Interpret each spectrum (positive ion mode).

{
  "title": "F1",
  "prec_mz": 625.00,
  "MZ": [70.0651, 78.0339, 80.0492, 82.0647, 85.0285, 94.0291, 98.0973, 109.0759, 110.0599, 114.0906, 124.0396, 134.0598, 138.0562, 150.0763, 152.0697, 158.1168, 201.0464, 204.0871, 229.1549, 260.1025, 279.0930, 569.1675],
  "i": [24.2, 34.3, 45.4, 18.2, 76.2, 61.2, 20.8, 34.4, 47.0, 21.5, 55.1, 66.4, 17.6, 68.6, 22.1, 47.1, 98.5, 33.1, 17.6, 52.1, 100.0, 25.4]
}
Reads as inorganic or metal-containing ion. A better scan would help confirm this. tR 43 s.

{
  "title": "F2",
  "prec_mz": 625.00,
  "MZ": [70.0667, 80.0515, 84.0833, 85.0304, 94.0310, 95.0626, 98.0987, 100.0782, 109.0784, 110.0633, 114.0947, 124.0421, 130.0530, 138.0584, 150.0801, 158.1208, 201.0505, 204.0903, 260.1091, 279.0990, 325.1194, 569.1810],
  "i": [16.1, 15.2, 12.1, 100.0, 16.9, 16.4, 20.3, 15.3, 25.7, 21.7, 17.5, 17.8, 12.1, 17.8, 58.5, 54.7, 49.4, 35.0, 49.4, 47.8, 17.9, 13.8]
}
Reads as inorganic or metal-containing ion. A better scan would help confirm this. tR 42 s.

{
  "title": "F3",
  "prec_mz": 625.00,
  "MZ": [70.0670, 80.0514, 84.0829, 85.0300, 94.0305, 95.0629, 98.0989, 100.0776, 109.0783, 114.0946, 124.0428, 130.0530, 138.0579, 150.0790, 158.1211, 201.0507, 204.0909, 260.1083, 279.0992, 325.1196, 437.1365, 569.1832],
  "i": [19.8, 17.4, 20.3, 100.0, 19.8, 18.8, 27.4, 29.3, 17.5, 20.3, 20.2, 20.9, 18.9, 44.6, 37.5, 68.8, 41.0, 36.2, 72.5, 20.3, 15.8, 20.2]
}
Reads as inorganic or metal-containing ion. A better scan would help confirm this. tR 42 s.

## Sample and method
Source given for the study: cover crops
Sample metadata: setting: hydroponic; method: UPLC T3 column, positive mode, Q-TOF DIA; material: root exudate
Data set: CoverCrop RootExudates LCMS/MS DIA
